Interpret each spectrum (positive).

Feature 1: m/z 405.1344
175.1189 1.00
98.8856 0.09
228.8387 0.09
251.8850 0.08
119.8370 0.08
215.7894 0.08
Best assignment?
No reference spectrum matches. Tentative formulas, best first: C25H17N4O2+, score 0.13.

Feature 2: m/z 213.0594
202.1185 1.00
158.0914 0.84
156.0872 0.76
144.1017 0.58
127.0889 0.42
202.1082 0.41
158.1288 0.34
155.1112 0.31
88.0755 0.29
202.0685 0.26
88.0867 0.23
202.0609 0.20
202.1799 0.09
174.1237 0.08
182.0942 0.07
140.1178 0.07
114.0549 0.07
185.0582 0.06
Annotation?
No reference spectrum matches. No formula scored well. Small ions: 88.0867 C3H10N3+.

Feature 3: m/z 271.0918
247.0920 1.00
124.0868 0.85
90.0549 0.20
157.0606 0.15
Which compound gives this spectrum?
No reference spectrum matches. No formula scored well. Small ions: 157.0606 C6H9N2O3+, 124.0868 C6H10N3+, 90.0549 C3H8NO2+.

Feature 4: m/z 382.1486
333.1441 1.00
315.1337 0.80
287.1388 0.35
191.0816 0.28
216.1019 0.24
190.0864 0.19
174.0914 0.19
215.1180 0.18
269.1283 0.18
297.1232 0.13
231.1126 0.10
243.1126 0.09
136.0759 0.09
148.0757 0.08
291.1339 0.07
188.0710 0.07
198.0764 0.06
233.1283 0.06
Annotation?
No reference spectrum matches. No formula scored well. Small ions: 136.0759 C8H10NO+.

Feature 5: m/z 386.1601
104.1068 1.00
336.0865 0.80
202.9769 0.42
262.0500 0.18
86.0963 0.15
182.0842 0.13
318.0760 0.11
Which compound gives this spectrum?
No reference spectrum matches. No formula scored well. Small ions: 104.1068 C5H14NO+, 86.0963 C5H12N+.

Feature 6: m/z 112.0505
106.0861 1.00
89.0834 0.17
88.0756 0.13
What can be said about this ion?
Ion C4H6N3O+, likely [M+H]+ of C4H5N3O; structure open. Much of the strong signal is not assigned to this ion.

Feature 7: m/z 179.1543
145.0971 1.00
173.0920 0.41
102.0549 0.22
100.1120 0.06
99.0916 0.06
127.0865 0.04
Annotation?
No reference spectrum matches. No formula scored well. Small ions: 100.1120 C6H14N+, 99.0916 C5H11N2+.

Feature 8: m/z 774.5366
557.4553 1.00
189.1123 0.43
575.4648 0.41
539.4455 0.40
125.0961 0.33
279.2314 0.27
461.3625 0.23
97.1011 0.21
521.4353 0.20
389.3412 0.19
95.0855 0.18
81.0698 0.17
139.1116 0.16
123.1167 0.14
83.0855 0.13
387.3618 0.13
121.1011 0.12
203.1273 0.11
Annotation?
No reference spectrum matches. No formula scored well. Small ions: 123.1167 C9H15+, 121.1011 C9H13+, 97.1011 C7H13+, 95.0855 C7H11+, 83.0855 C6H11+, 81.0698 C6H9+.

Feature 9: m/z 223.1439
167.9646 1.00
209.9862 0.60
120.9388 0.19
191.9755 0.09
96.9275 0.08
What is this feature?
Best ion formula, uncertain: C12H19N2O2+. Much of the strong signal is not assigned to this ion.

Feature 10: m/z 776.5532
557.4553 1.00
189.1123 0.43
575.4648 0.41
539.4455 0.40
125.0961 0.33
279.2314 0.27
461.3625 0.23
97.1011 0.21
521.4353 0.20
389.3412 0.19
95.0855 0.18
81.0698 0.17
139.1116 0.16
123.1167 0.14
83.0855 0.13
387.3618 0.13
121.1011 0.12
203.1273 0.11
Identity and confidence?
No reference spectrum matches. No formula scored well. Small ions: 123.1167 C9H15+, 121.1011 C9H13+, 97.1011 C7H13+, 95.0855 C7H11+, 83.0855 C6H11+, 81.0698 C6H9+.

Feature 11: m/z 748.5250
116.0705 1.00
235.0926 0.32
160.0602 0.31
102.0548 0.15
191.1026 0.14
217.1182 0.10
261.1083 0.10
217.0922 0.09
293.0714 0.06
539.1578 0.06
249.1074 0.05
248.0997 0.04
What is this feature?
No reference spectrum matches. No formula scored well. Small ions: 116.0705 C5H10NO2+, 102.0548 C4H8NO2+.

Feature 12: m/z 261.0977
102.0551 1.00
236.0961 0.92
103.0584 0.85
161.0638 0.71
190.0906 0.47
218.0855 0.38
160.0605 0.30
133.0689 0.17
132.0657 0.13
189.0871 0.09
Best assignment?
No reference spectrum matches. No formula scored well. Small ions: 132.0657 C5H10NO3+, 102.0551 C4H8NO2+.

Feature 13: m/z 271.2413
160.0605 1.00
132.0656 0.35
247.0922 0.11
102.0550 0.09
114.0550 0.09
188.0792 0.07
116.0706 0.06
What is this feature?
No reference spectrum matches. No formula scored well.

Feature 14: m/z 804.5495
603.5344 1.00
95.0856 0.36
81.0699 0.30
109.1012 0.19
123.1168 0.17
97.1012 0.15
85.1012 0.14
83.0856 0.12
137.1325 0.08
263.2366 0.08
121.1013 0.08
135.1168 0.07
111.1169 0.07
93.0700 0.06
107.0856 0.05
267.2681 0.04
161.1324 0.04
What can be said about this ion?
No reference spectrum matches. No formula scored well. Small ions: 137.1325 C10H17+, 135.1168 C10H15+, 123.1168 C9H15+, 121.1013 C9H13+, 111.1169 C8H15+, 109.1012 C8H13+, 97.1012 C7H13+, 95.0856 C7H11+, 93.0700 C7H9+, 85.1012 C6H13+, 83.0856 C6H11+, 81.0699 C6H9+.

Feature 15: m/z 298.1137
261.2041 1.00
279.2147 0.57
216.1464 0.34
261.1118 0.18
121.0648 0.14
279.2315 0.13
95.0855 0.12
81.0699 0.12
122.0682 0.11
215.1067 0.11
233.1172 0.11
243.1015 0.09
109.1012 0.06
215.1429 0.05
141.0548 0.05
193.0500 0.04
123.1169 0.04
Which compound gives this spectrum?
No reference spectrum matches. No formula scored well. Small ions: 95.0855 C7H11+, 81.0699 C6H9+.

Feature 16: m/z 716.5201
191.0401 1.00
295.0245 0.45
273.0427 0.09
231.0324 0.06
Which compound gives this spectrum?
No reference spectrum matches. Tentative formulas, best first: C37H76NNaO8P+, score 0.18.

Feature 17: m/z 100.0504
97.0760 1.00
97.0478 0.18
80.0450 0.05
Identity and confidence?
Best ion formula, uncertain: C3H6N3O+. Much of the strong signal is not assigned to this ion.

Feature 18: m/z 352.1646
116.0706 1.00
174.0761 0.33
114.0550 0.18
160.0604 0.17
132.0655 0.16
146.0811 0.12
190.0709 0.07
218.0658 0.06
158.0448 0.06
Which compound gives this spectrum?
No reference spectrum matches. No formula scored well. Small ions: 146.0811 C6H12NO3+, 132.0655 C5H10NO3+, 116.0706 C5H10NO2+, 114.0550 C5H8NO2+.

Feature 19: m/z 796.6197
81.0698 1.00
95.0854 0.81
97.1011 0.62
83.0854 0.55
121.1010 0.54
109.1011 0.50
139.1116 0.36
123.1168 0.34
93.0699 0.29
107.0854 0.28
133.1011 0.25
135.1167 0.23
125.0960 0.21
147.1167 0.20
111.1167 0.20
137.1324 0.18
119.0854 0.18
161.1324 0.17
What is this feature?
Best ion formula, uncertain: C46H87NO7P+.
Peak formulas, by exact mass: 161.1324 C12H17+; 147.1167 C11H15+; 139.1116 C9H15O+; 137.1324 C10H17+; 135.1167 C10H15+; 133.1011 C10H13+; 125.0960 C8H13O+; 123.1168 C9H15+; 121.1010 C9H13+; 119.0854 C9H11+; 111.1167 C8H15+; 109.1011 C8H13+; 107.0854 C8H11+; 97.1011 C7H13+; 95.0854 C7H11+; 93.0699 C7H9+; 83.0854 C6H11+; 81.0698 C6H9+

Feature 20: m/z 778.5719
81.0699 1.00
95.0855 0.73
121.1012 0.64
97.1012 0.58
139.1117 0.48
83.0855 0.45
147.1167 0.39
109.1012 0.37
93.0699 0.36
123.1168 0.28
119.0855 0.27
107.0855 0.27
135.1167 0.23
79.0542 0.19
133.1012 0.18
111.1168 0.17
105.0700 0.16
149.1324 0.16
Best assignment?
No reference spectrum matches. No formula scored well. Small ions: 149.1324 C11H17+, 147.1167 C11H15+, 135.1167 C10H15+, 133.1012 C10H13+, 123.1168 C9H15+, 121.1012 C9H13+, 119.0855 C9H11+, 111.1168 C8H15+, 109.1012 C8H13+, 107.0855 C8H11+, 105.0700 C8H9+, 97.1012 C7H13+, 95.0855 C7H11+, 93.0699 C7H9+, 83.0855 C6H11+, 81.0699 C6H9+, 79.0542 C6H7+.

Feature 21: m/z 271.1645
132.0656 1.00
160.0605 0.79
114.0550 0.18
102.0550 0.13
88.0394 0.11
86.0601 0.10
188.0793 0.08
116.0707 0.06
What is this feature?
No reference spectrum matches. No formula scored well. Small ions: 132.0656 C5H10NO3+, 116.0707 C5H10NO2+, 114.0550 C5H8NO2+, 102.0550 C4H8NO2+, 88.0394 C3H6NO2+, 86.0601 C4H8NO+.

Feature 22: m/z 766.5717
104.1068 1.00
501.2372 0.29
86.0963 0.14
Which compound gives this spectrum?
Tentatively the lipid PC O-36:4;O (C44H82NO8P, [M+H-H2O]+).
Peak formulas, by exact mass: 104.1068 C5H14NO+; 86.0963 C5H12N+

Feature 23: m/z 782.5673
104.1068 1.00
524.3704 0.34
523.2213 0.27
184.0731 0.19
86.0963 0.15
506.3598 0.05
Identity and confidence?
Likely the lipid PC 36:4 (C44H80NO8P, [M+H]+).
Peak formulas, by exact mass: 524.3704 C26H55NO7P+; 506.3598 C26H53NO6P+; 184.0731 C5H15NO4P+; 104.1068 C5H14NO+; 86.0963 C5H12N+

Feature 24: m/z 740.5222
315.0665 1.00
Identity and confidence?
Best ion formula, uncertain: C41H75NO8P+. Another ion of the same compound would help confirm this.

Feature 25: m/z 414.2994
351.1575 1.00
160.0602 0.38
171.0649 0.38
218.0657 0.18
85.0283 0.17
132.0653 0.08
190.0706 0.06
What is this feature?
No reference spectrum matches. No formula scored well. Small ions: 132.0653 C5H10NO3+, 85.0283 C4H5O2+.
